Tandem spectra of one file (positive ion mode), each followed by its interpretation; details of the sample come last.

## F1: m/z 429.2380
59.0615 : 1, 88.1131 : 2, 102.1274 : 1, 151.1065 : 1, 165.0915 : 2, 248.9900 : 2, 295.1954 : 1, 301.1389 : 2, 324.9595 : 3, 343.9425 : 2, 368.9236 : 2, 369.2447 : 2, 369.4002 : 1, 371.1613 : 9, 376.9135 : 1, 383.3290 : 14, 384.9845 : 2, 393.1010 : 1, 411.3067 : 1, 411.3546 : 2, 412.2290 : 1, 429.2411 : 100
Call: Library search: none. No formula scored well. By mass alone: 102.1274 C6H16N+, 88.1131 C5H14N+. tR 12.0 min.

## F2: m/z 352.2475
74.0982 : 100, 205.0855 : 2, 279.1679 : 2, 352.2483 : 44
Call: Composition C20H34NO4+; not identified further. A better scan would help confirm this. tR 11.3 min.

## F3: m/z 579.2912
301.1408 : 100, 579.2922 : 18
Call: Composition C32H44NaO8+; not identified further. A better scan would help confirm this. tR 11.3 min.
Annotated peaks: 301.1408 C16H22NaO4+; 579.2922 C32H44NaO8+ precursor

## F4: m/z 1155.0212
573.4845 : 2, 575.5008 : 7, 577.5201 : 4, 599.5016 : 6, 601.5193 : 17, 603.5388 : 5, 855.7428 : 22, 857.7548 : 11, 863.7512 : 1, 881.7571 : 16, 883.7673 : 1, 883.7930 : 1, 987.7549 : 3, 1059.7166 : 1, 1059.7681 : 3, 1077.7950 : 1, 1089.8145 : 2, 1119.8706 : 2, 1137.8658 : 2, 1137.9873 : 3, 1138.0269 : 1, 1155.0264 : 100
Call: Tentatively CCCCCC=CCC=CCCCCCCCC(=O)OCC(COC(=O)CCCCCCCC=CCC=CCCCCC)OC(=O)CCCCCC(CCCCCCCCCCC)OC(=O)CCCCCCCCCCCCCCC or a related isomer (C73H132O8, [M+NH4]+). tR 11.2 min.

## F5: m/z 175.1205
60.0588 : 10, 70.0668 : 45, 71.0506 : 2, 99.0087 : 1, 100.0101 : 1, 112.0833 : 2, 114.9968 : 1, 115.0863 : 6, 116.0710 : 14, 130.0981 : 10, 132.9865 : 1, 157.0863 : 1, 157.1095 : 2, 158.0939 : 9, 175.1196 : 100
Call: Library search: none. No formula scored well. Neutral losses: NH3 to 158.0939. By mass alone: 116.0710 C5H10NO2+, 115.0863 C5H11N2O+. tR 11.4 min.

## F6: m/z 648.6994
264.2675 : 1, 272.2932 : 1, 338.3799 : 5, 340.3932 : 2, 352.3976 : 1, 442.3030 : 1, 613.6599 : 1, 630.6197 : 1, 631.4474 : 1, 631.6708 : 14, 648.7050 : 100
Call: Ion formula probably C44H90NO+. A better scan would help confirm this. tR 11.3 min.

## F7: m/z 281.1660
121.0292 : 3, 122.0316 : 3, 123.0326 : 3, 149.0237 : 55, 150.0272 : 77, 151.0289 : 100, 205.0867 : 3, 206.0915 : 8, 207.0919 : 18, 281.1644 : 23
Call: Ion formula probably C16H23O4+. The selected precursor is its M+2 isotope peak. tR 11.3 min.

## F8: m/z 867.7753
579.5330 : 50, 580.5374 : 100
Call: Composition C55H104NaO5+; not identified further. Another ion of the same compound would help confirm this. tR 11.0 min.

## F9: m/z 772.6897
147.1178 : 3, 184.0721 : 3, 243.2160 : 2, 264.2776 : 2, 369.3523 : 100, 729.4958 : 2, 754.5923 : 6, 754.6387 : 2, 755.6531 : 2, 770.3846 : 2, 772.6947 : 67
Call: Probably CE 26:5, C53H86O2, as [M+NH4]+. tR 11.2 min.
Annotated peaks: 369.3523 C27H45+; 772.6947 C53H90NO2+ precursor

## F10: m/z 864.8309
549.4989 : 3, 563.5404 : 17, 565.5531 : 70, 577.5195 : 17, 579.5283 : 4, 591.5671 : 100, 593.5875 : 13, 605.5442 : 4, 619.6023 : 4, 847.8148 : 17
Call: Ion formula probably C55H110NO5+. A better scan would help confirm this. tR 11.2 min.

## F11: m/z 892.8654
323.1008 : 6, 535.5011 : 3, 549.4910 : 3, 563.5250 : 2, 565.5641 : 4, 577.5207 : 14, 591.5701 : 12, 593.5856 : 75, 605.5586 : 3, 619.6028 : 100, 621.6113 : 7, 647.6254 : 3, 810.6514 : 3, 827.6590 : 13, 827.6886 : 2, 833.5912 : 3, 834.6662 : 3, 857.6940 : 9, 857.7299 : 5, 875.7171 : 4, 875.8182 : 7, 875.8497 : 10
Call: Ion formula probably C57H114NO5+. tR 11.4 min.
Annotated peaks: 591.5701 C39H75O3+; 593.5856 C39H77O3+; 619.6028 C41H79O3+

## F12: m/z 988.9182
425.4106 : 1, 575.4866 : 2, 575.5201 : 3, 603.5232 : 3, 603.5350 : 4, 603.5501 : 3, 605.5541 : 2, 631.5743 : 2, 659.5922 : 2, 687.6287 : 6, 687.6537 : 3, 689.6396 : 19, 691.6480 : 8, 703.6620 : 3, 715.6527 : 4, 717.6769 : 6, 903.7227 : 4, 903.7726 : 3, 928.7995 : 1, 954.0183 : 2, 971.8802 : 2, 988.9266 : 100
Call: Composition C63H122NO6+; not identified further. A better scan would help confirm this. tR 11.6 min.

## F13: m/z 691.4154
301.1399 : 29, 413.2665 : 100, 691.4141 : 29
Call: Ion formula probably C40H60NaO8+. A better scan would help confirm this. tR 11.3 min.
Annotated peaks: 301.1399 C16H22NaO4+; 691.4141 C40H60NaO8+ precursor

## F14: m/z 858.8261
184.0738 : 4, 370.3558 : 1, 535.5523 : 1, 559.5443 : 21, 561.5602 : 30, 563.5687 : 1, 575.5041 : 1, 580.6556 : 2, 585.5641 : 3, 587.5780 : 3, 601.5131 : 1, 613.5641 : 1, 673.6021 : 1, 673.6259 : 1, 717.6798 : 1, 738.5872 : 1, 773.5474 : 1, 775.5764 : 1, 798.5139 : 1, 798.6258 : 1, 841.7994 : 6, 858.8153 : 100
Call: Ion formula probably C56H108NO4+. Another ion of the same compound would help confirm this. tR 11.2 min.
Annotated peaks: 184.0738 C9H12O4+•; 559.5443 C38H71O2+; 561.5602 C38H73O2+; 585.5641 C40H73O2+; 587.5780 C40H75O2+; 717.6798 C47H89O4+; 841.7994 C56H105O4+ (loss of NH3)

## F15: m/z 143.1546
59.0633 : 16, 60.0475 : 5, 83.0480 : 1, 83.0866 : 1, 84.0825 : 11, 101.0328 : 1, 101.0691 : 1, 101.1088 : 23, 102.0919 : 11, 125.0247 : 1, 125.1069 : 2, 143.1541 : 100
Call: Composition C8H19N2+; not identified further. A better scan would help confirm this. tR 11.5 min.

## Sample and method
Source: Mus musculus
This injection: material: dorsal root ganglia; time: 24 weeks of age; treatment: high-fat diet plus streptozotocin; strain: C57BL/6
Data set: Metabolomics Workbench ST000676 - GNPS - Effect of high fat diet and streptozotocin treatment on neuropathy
